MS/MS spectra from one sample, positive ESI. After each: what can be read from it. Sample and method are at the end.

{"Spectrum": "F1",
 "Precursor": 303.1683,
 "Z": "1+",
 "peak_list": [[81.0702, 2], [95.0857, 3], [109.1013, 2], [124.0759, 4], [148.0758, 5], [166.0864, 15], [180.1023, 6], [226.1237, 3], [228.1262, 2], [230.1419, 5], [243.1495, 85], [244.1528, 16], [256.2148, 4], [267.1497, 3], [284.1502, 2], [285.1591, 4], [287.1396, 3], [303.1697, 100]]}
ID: [M+H]+ of C17H22N2O3; a weak lead is CCC1=C(C)C(=O)NC1=Cc1[nH]c(C)c(CCC(=O)O)c1C or something close to it. Likely class: Tetrapyrroles and derivatives. Estimated probability 0.51. tR 235 s.
Possible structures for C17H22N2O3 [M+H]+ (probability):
  29% CCC1=C(C)C(=O)NC1=Cc1[nH]c(C)c(CCC(=O)O)c1C
  5% CCC1=C(CC)C(=Cc2[nH]cc(CCC(=O)O)c2C)NC1=O
  4% CCC1=C(C)C(=O)NC1=Cc1cc(C)c(CCCC(=O)O)[nH]1
  62% something else

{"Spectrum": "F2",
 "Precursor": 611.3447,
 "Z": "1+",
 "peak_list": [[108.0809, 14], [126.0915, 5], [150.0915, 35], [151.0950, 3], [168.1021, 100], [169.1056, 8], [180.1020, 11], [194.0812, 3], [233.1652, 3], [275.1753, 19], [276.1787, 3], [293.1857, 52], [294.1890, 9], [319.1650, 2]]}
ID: Best ion formula, uncertain: C33H47N4O7+. Likely class: Tetrapyrroles and derivatives. Estimated probability 0.85. tR 232 s.

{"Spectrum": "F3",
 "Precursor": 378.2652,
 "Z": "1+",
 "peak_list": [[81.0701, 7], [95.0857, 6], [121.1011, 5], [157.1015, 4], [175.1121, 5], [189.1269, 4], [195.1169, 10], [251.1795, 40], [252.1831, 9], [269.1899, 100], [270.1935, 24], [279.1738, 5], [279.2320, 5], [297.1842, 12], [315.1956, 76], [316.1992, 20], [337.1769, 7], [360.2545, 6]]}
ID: Likely formula C22H32O4 ([M+NH4]+, ion C22H36NO4+). Likely class: Prenol lipids. Estimated probability 0.85. tR 239 s.

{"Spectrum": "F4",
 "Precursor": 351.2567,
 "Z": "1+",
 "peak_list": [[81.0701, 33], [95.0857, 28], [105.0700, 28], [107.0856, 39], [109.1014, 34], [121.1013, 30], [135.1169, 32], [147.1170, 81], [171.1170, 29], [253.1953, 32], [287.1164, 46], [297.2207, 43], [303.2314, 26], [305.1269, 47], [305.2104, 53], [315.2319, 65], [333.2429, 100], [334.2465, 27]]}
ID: By mass alone: 147.1170 C11H15+, 135.1169 C10H15+, 121.1013 C9H13+, 109.1014 C8H13+, 107.0856 C8H11+, 105.0700 C8H9+, 95.0857 C7H11+, 81.0701 C6H9+. tR 235 s.

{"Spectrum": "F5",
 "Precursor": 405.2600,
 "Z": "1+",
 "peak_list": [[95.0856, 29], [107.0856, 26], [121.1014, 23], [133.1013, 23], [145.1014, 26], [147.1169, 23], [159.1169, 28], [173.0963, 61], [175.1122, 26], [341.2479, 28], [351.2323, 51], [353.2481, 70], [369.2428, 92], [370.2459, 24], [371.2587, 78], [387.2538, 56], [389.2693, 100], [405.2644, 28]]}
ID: Best ion formula, uncertain: C22H38NaO5+. Another ion of the same compound would help confirm this. Estimated probability 0.56. tR 234 s.

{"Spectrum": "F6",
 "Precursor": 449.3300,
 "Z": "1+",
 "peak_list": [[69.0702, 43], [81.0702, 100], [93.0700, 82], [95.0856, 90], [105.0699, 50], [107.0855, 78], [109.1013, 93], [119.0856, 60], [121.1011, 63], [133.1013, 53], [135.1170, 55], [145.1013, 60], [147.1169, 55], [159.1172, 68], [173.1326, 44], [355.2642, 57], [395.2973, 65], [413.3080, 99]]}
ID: Neutral losses: 2 H2O to 413.3080, 3 H2O to 395.2973. By mass alone: 159.1172 C12H15+, 121.1011 C9H13+, 119.0856 C9H11+, 109.1013 C8H13+, 107.0855 C8H11+, 95.0856 C7H11+, 93.0700 C7H9+, 81.0702 C6H9+. tR 231 s.

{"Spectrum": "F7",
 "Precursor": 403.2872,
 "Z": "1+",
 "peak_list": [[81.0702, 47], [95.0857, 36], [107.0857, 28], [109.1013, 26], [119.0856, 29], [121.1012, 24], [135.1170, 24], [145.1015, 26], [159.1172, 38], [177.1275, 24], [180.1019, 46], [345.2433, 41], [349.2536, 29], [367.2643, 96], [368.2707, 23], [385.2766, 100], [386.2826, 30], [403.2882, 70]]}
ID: Neutral losses: H2O to 385.2766. By mass alone: 159.1172 C12H15+, 145.1015 C11H13+, 135.1170 C10H15+, 119.0856 C9H11+, 109.1013 C8H13+, 107.0857 C8H11+, 95.0857 C7H11+, 81.0702 C6H9+. tR 238 s.

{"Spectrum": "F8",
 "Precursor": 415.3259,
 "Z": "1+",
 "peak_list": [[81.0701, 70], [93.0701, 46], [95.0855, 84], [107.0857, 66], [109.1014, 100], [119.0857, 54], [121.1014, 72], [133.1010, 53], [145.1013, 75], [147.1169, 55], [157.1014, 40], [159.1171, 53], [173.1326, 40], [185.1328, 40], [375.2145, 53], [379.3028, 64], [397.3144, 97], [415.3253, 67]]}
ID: Neutral losses: H2O to 397.3144. By mass alone: 147.1169 C11H15+, 145.1013 C11H13+, 121.1014 C9H13+, 119.0857 C9H11+, 109.1014 C8H13+, 107.0857 C8H11+, 95.0855 C7H11+, 81.0701 C6H9+. tR 229 s.

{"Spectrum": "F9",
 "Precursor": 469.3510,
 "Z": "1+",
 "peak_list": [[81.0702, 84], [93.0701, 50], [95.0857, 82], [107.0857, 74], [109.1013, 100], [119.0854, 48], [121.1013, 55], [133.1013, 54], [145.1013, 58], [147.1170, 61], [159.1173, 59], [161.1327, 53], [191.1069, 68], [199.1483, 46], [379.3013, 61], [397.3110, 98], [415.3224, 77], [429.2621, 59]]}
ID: Likely formula C27H48O6 ([M+H]+, ion C27H49O6+). Likely class: Steroids and steroid derivatives. Estimated probability 0.87. tR 236 s.

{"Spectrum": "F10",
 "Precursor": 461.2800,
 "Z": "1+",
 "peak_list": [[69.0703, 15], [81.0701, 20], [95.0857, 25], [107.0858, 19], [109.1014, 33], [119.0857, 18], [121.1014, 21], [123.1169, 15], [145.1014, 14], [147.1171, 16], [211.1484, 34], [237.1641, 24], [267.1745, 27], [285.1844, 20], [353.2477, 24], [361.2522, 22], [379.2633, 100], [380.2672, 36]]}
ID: By mass alone: 147.1171 C11H15+, 123.1169 C9H15+, 121.1014 C9H13+, 119.0857 C9H11+, 109.1014 C8H13+, 107.0858 C8H11+, 95.0857 C7H11+, 81.0701 C6H9+. Formula candidates: C21H41N4O5S+ (100% of fragment height). tR 238 s.

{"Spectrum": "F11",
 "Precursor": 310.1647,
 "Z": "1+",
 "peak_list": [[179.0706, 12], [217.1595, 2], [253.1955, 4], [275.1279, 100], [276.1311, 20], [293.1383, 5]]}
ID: Neutral losses: H2O + NH3 to 275.1279. Best ion formula, uncertain: C16H24NO5+. Estimated probability 0.60. tR 230 s.

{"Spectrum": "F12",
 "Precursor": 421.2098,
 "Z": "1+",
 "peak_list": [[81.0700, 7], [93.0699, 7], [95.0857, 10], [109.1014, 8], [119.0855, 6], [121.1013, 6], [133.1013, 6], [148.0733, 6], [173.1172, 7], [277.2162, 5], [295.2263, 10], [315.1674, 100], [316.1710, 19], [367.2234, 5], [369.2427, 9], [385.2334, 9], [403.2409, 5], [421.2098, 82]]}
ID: Likely formula C23H30N2O4 ([M+Na]+, ion C23H30N2NaO4+). Another ion of the same compound would help confirm this. Estimated probability 0.79. tR 238 s.

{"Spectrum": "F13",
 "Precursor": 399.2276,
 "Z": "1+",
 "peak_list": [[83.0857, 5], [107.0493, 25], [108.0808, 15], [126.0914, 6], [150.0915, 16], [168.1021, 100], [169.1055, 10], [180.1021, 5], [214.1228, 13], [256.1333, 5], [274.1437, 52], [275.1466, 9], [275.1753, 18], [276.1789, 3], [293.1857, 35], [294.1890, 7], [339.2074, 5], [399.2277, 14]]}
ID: Likely formula C23H30N2O4 ([M+H]+, ion C23H31N2O4+). Estimated probability 0.84. tR 237 s.

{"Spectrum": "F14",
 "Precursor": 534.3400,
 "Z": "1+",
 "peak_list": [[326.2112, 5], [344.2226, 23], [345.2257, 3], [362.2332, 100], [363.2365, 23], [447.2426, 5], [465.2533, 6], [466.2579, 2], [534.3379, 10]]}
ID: Formula candidates: C30H48NO7+ (78% of fragment height). tR 231 s.

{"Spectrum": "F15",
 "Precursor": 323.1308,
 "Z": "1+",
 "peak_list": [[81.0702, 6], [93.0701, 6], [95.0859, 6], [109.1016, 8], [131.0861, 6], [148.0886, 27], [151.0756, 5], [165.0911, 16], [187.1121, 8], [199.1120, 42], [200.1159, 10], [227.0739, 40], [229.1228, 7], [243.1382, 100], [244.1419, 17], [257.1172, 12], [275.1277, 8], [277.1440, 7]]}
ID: By mass alone: 131.0861 C10H11+, 109.1016 C8H13+, 95.0859 C7H11+, 93.0701 C7H9+, 81.0702 C6H9+. Formula candidates: C17H23O4S+ (90% of fragment height). tR 229 s.

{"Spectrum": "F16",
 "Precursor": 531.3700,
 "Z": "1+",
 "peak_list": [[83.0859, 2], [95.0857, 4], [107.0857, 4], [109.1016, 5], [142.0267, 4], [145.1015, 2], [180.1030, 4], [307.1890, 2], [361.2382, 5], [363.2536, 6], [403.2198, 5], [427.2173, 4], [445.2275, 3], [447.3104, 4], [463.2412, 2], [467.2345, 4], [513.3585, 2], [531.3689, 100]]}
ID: Neutral losses: H2O to 513.3585. By mass alone: 145.1015 C11H13+, 109.1016 C8H13+, 107.0857 C8H11+, 95.0857 C7H11+, 83.0859 C6H11+. tR 236 s.

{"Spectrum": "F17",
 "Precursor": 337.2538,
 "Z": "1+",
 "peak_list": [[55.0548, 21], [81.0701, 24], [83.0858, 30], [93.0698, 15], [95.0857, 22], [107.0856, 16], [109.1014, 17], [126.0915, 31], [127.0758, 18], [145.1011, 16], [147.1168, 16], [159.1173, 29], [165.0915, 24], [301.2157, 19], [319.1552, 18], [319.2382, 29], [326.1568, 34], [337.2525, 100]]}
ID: Best ion formula, uncertain: C24H33O+. This scan alone may not settle the call. Estimated probability 0.82. tR 234 s.

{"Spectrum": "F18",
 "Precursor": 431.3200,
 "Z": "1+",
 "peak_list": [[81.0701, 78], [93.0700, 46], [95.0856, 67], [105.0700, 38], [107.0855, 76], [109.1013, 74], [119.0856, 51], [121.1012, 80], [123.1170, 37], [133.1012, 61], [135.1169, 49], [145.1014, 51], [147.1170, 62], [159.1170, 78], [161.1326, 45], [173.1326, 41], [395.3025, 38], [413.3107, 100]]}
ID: Neutral losses: H2O to 413.3107. By mass alone: 159.1170 C12H15+, 147.1170 C11H15+, 133.1012 C10H13+, 121.1012 C9H13+, 109.1013 C8H13+, 107.0855 C8H11+, 95.0856 C7H11+, 81.0701 C6H9+. Formula candidates: C24H47O4S+ (92% of fragment height). tR 239 s.

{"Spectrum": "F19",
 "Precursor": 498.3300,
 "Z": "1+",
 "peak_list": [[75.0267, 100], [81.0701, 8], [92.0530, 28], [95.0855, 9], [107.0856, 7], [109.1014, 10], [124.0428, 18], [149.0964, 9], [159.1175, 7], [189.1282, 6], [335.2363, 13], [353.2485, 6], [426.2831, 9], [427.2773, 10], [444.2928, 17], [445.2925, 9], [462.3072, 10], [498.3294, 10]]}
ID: By mass alone: 159.1175 C12H15+, 149.0964 C10H13O+, 109.1014 C8H13+, 107.0856 C8H11+, 95.0855 C7H11+, 81.0701 C6H9+. tR 236 s.

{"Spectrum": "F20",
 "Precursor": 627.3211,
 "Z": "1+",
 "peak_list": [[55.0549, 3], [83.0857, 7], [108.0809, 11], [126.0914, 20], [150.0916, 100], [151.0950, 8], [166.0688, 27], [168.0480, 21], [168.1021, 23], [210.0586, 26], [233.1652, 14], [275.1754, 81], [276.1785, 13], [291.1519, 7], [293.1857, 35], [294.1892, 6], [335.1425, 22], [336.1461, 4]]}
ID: Best ion formula, uncertain: C33H47N4O6S+. Estimated probability 0.81. tR 239 s.

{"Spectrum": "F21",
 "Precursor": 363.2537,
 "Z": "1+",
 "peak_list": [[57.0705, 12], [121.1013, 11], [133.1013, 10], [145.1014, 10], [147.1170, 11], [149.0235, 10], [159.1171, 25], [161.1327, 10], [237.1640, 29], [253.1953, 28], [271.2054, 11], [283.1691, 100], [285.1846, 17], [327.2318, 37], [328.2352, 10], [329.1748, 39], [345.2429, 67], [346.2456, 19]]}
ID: Neutral losses: H2O to 345.2429, 2 H2O to 327.2318. Likely formula C22H34O4 ([M+H]+, ion C22H35O4+). Likely class: Steroids and steroid derivatives. Estimated probability 0.78. tR 237 s.
Possible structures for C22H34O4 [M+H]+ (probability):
  6% CC1C(=O)OC2CC3C4CCC5CC(O)C(O)CC5(C)C4CCC3(C)C21
  4% CC1C(=O)OC2CC3C4CC(O)C5CC(O)CCC5(C)C4CCC3(C)C21
  3% CC(C(=O)O)C1CCC2C3CCC4CC(O)CCC4(C)C3C(=O)CC12C
  87% something else

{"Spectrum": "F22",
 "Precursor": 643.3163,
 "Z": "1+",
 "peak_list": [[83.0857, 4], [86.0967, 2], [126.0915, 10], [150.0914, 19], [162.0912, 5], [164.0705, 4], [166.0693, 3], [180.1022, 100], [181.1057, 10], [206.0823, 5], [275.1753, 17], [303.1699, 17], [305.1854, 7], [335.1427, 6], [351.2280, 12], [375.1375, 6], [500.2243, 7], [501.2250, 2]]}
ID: Likely formula C33H46N4O7S ([M+H]+, ion C33H47N4O7S+). Likely class: Tetrapyrroles and derivatives. Estimated probability 0.87. tR 232 s.

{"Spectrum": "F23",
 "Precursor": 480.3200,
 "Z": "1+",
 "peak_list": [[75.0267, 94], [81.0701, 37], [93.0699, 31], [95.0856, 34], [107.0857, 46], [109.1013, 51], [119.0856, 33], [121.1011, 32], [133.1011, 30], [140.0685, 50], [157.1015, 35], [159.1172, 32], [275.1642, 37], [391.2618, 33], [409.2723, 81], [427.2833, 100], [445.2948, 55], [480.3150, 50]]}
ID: By mass alone: 159.1172 C12H15+, 157.1015 C12H13+, 121.1011 C9H13+, 119.0856 C9H11+, 109.1013 C8H13+, 107.0857 C8H11+, 95.0856 C7H11+, 81.0701 C6H9+. tR 229 s.

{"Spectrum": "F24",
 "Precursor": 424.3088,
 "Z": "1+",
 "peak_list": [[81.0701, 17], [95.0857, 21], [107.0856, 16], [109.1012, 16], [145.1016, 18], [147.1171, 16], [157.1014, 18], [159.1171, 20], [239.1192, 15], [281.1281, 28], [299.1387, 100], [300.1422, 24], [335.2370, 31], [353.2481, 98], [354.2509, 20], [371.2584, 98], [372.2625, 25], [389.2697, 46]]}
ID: The ion is C24H42NO5+. Estimated probability 0.99. tR 235 s.

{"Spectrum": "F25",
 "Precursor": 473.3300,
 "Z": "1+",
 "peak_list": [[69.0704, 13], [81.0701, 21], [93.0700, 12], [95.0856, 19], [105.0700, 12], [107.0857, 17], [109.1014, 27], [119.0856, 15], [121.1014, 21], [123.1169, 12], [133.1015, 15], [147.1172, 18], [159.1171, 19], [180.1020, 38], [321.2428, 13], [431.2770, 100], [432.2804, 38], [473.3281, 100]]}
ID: By mass alone: 159.1171 C12H15+, 147.1172 C11H15+, 133.1015 C10H13+, 121.1014 C9H13+, 109.1014 C8H13+, 107.0857 C8H11+, 95.0856 C7H11+, 81.0701 C6H9+. tR 232 s.

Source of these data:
Source: Rattus norvegicus
Instrument: Q Exactive
Preparation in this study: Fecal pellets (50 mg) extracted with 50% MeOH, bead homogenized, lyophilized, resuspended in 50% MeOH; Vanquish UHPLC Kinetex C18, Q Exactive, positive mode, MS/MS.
Sample: material: feces
Study: ONR RatStudy
